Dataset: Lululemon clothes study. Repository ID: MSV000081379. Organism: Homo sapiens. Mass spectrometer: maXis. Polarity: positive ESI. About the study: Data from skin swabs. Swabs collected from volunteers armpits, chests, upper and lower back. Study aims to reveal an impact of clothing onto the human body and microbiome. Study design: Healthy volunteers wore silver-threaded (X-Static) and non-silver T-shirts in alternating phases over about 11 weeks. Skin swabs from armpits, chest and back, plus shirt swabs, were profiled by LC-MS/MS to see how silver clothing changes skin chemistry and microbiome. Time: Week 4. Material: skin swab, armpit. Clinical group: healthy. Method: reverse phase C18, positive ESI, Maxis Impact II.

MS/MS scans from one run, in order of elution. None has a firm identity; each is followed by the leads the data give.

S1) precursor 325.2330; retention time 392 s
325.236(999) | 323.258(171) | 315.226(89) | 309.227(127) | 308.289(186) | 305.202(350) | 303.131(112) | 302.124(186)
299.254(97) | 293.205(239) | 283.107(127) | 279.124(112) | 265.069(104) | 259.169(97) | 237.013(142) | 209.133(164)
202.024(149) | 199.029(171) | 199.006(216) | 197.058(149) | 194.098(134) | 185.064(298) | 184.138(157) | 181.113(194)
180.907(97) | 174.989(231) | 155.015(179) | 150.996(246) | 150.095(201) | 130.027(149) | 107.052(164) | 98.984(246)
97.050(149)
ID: Ion formula C17H34NaO4+; adduct and structure open. This ion alone may not settle the call. Some main peaks are unassigned, so the spectrum may be mixed.

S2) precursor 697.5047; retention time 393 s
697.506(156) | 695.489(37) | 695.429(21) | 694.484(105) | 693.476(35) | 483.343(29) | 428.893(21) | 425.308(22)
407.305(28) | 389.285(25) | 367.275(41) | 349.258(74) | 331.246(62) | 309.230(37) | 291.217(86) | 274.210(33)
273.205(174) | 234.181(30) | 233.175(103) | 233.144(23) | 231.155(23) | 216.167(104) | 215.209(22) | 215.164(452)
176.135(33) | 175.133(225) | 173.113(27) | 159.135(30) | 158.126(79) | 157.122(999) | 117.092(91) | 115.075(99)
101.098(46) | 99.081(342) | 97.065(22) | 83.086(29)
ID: Best ion formula, uncertain: C36H73O12+.
Structure candidates, most likely first: C=CCOCC(C)OCC(C)OCC(C)OCC(C)OCC(C)OCC(C)OCC(C)OCC(C)OCC(C)OCC(C)OCC(C)O as [M+H]+ (in silico), p=13%; PPG (12), CC(O)COC(C)COC(C)COC(C)COC(C)COC(C)COC(C)COC(C)COC(C)COC(C)COC(C)COC(C)CO as [M+H-H2O]+, p=3%; C=CCOC(C)COC(C)COC(C)COC(C)COC(C)COC(C)COC(C)COC(C)COC(C)COC(C)COC(C)CO as [M+H]+ (in silico), p=3%; none of these, p=81%
Fragment ions: 99.081 C6H11O+; 101.098 C6H13O+; 115.075 C6H11O2+; 117.092 C6H13O2+; 157.122 C9H17O2+; 175.133 C9H19O3+; 215.164 C12H23O3+; 233.175 C12H25O4+; 273.205 C15H29O4+; 291.217 C15H31O5+; 349.258 C18H37O6+; 697.506 precursor

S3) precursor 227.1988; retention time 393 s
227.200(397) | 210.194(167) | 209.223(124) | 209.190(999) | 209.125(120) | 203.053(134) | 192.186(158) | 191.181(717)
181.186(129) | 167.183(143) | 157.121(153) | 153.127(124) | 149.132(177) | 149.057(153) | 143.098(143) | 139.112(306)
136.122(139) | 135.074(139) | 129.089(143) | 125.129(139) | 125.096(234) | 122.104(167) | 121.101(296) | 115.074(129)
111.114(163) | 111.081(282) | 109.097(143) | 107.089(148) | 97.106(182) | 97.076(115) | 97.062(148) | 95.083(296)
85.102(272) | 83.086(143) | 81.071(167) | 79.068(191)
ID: [M+H]+ of C14H26O2; a weak lead is delta-Tetradecalactone, CCCCCCCCCC1CCCC(=O)O1 or something close to it.
Structure candidates for C14H26O2 [M+H]+, most likely first: delta-Tetradecalactone, CCCCCCCCCC1CCCC(=O)O1, p=36%; gamma-Tetradecalactone, CCCCCCCCCCC1CCC(=O)O1, p=7%; 8-heptyloxocan-2-one, CCCCCCCC1CCCCCC(=O)O1, p=4%; none of these, p=53%
Fragment ions: 81.071 C6H9+ (loss of C8H18O2); 83.086 C6H11+ (loss of C8H16O2); 85.102 C6H13+ (loss of C8H14O2); 111.081 C7H11O+ (loss of C7H16O); 115.074 C6H11O2+ (loss of C8H16); 121.101 C9H13+ (loss of C5H14O2); 125.096 C8H13O+ (loss of C6H14O); 139.112 C9H15O+ (loss of C5H12O); 149.132 C11H17+ (loss of C3H10O2); 153.127 C10H17O+ (loss of C4H10O); 157.121 C9H17O2+ (loss of C5H10); 191.181 C14H23+ (loss of 2 H2O); 209.190 C14H25O+ (loss of H2O); 227.200 precursor

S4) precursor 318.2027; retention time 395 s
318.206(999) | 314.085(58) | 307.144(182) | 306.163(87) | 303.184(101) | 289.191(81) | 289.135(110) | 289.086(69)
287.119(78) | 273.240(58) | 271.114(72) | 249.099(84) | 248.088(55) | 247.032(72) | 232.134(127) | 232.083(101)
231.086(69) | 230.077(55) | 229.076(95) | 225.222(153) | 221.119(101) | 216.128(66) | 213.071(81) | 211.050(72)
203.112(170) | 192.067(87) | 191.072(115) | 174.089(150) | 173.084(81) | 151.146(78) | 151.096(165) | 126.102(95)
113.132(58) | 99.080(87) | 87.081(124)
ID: Best ion formula, uncertain: C19H28NO3+. This scan alone may not settle the call.

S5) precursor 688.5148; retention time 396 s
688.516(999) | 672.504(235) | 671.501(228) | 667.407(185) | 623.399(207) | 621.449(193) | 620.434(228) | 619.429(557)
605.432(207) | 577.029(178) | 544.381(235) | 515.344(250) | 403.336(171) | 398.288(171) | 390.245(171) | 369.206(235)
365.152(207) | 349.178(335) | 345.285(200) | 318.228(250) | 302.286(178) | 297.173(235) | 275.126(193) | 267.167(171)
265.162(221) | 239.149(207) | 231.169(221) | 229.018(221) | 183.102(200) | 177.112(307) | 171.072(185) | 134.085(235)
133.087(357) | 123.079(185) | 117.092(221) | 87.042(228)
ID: Best ion formula, uncertain: C34H74NO12+. This scan alone may not settle the call.

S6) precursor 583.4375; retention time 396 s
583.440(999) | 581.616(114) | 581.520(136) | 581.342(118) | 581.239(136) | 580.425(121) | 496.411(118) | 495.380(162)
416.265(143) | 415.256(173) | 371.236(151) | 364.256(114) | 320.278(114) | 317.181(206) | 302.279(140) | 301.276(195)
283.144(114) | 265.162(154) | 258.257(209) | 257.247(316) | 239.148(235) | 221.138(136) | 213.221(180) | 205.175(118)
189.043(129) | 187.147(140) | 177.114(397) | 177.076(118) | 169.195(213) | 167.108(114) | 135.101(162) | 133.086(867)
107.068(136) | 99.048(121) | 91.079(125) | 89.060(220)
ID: [M+H]+ of C30H62O10; a weak lead is Polidocanol, CCCCCCCCCCCCOCCOCCOCCOCCOCCOCCOCCOCCOCCO or something close to it.
Structure candidates for C30H62O10 [M+H]+, most likely first: Polidocanol, CCCCCCCCCCCCOCCOCCOCCOCCOCCOCCOCCOCCOCCO, p=58%; CCCCCCCCCCCCC(O)COCCOCCOCCOCCOCCOCCOCCOCCO, p=6%; none of these, p=36%
Fragment ions: 89.060 C4H9O2+; 133.086 C6H13O3+; 135.101 C6H15O3+; 167.108 C10H15O2+; 169.195 C12H25+; 177.076 C7H13O5+; 177.114 C8H17O4+; 187.147 C14H19+; 213.221 C14H29O+; 221.138 C10H21O5+; 239.148 C10H23O6+; 257.247 C16H33O2+; 265.162 C12H25O6+; 301.276 C18H37O3+; 415.256 C18H39O10+ (loss of C12H24); 583.440 precursor

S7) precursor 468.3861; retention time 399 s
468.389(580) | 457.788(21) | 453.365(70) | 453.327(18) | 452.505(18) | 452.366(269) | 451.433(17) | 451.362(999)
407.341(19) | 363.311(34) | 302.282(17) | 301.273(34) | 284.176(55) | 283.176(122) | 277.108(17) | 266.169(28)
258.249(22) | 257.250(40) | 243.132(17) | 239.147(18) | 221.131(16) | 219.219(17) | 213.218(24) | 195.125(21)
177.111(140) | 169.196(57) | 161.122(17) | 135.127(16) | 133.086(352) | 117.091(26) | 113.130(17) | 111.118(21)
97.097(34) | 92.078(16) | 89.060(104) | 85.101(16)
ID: [M+NH4]+ of C24H50O7; a weak lead is Hexaethylene glycol monododecyl ether, CCCCCCCCCCCCOCCOCCOCCOCCOCCOCCO or something close to it. Likely class: Organooxygen compounds.
Structure candidates for C24H50O7 [M+NH4]+, most likely first: Hexaethylene glycol monododecyl ether, CCCCCCCCCCCCOCCOCCOCCOCCOCCOCCO, p=69%; none of these, p=31%
Fragment ions: 169.196 C12H25+; 257.250 C16H33O2+; 283.176 C12H27O7+ (loss of C12H27N); 451.362 C24H51O7+ (loss of NH3); 468.389 precursor

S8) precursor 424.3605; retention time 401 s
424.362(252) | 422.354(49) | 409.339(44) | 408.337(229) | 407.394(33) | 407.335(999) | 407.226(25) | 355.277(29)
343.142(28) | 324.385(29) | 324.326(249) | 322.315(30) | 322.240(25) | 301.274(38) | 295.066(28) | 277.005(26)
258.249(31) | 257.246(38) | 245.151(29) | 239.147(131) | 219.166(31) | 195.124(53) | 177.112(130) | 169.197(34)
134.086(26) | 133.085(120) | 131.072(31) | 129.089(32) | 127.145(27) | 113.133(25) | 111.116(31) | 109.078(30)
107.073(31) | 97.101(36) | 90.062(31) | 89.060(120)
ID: Best ion formula, uncertain: C22H50NO6+. This ion alone may not settle the call.
Fragment ions: 195.124 C8H19O5+; 239.147 C10H23O6+ (loss of C12H27N); 324.326 C21H42NO+ (loss of CH8O5); 407.335 C22H47O6+ (loss of NH3); 424.362 precursor

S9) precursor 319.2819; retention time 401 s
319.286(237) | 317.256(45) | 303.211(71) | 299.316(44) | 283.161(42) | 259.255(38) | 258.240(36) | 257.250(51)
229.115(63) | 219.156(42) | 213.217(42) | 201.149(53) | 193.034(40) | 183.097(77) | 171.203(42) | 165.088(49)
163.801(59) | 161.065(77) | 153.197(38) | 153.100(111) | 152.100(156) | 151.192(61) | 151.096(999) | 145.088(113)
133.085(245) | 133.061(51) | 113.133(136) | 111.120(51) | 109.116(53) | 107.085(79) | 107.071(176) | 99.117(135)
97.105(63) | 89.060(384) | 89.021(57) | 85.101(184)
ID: Ion C18H39O4+, likely [M+H]+ of C18H38O4; structure open. Likely class: Organooxygen compounds.
Structure candidates for C18H38O4 [M+H]+, most likely first: Triethylene Glycol Monododecyl Ether, CCCCCCCCCCCCOCCOCCOCCO, p=30%; none of these, p=70%
Fragment ions: 85.101 C6H13+; 99.117 C7H15+; 107.071 C4H11O3+; 107.085 C8H11+; 113.133 C8H17+; 151.096 C6H15O4+ (loss of C12H24); 257.250 C16H33O2+ (loss of C2H6O2); 319.286 precursor

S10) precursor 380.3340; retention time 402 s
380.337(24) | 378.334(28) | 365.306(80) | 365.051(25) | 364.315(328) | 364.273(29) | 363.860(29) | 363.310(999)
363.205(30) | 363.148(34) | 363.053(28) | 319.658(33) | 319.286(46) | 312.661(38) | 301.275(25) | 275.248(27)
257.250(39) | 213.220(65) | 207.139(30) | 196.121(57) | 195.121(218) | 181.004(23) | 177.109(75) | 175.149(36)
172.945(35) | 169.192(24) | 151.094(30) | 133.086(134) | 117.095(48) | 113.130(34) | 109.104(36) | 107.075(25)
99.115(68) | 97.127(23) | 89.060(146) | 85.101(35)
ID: [M+NH4]+ of C20H42O5; a weak lead is 3,6,9,12-Tetraoxatetracosan-1-ol, CCCCCCCCCCCCOCCOCCOCCOCCO or something close to it.
Structure candidates for C20H42O5 [M+NH4]+, most likely first: 3,6,9,12-Tetraoxatetracosan-1-ol, CCCCCCCCCCCCOCCOCCOCCOCCO, p=60%; none of these, p=40%
Fragment ions: 99.115 C7H15+; 195.121 C8H19O5+ (loss of C12H27N); 319.286 C18H39O4+ (loss of C2H7NO); 363.310 C20H43O5+ (loss of NH3)

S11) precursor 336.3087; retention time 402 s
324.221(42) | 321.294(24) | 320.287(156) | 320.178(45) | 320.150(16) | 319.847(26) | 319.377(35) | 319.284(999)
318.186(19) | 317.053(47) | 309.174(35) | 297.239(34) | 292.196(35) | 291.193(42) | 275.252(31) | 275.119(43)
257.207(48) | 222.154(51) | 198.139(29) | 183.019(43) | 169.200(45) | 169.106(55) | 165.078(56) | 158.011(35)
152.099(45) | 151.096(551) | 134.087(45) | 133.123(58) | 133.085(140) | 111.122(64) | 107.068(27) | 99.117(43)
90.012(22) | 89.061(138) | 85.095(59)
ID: [M+NH4]+ of C18H38O4; probably Triethylene Glycol Monododecyl Ether, CCCCCCCCCCCCOCCOCCOCCO or a near isomer. Likely class: Organooxygen compounds.
Structure candidates for C18H38O4 [M+NH4]+, most likely first: Triethylene Glycol Monododecyl Ether, CCCCCCCCCCCCOCCOCCOCCO, p=77%; none of these, p=23%
Fragment ions: 99.117 C7H15+; 133.123 C7H17O2+; 151.096 C6H15O4+ (loss of C12H27N); 319.284 C18H39O4+ (loss of NH3)

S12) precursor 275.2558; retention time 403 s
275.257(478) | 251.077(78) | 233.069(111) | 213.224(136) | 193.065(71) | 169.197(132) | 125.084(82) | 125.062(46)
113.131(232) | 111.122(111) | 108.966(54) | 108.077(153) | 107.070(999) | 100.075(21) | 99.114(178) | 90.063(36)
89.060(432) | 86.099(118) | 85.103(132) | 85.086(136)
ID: Ion C16H35O3+, likely [M+H]+ of C16H34O3; structure open. This scan alone may not settle the call.
Structure candidates for C16H34O3 [M+H]+, most likely first: 2-(2-dodecoxyethoxy)ethanol, CCCCCCCCCCCCOCCOCCO, p=32%; none of these, p=68%
Fragment ions: 107.070 C4H11O3+ (loss of C12H24); 113.131 C8H17+ (loss of C8H18O3); 169.197 C12H25+ (loss of C4H10O3); 213.224 C14H29O+ (loss of C2H6O2); 275.257 precursor

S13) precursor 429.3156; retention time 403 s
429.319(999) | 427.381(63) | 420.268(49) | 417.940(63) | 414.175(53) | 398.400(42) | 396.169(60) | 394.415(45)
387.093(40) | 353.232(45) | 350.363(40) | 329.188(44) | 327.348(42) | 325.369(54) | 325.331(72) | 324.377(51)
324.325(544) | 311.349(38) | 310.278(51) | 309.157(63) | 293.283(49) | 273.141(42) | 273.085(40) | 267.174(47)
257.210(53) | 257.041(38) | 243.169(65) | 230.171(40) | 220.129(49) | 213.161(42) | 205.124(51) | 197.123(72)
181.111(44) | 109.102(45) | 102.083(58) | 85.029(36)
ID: Ion formula C22H46NaO6+; adduct and structure open. This ion alone may not settle the call.

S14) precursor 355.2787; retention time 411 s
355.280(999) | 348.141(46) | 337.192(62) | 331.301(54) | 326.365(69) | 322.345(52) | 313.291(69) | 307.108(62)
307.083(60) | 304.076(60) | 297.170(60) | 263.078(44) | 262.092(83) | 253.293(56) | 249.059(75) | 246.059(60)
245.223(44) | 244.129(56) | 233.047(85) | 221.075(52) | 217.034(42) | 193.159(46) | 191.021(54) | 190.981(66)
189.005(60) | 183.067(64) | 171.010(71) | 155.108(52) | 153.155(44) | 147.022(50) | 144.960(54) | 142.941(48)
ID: Best ion formula, uncertain: C19H40NaO4+. This ion alone may not settle the call.

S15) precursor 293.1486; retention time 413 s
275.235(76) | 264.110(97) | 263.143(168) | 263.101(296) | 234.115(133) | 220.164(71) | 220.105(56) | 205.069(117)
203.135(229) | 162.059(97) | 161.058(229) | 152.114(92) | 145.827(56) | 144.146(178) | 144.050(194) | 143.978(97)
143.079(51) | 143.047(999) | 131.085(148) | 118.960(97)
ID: Best ion formula, uncertain: C18H22NaO2+. This ion alone may not settle the call.
Fragment ions: 131.085 C10H11+ (loss of C8H11NaO2); 161.058 C8H10NaO2+ (loss of C10H12); 263.101 C16H16NaO2+ (loss of C2H6); 263.143 C17H20NaO+ (loss of CH2O)

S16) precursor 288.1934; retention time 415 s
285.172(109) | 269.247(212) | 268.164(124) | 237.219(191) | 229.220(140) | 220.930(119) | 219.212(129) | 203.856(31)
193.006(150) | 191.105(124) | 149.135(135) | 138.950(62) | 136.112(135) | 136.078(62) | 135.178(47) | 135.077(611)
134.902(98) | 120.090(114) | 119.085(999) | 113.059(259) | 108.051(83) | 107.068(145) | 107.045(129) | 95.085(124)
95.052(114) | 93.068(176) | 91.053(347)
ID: Ion formula C18H26NO2+; adduct and structure open. This scan alone may not settle the call. Some main peaks are unassigned, so the spectrum may be mixed.
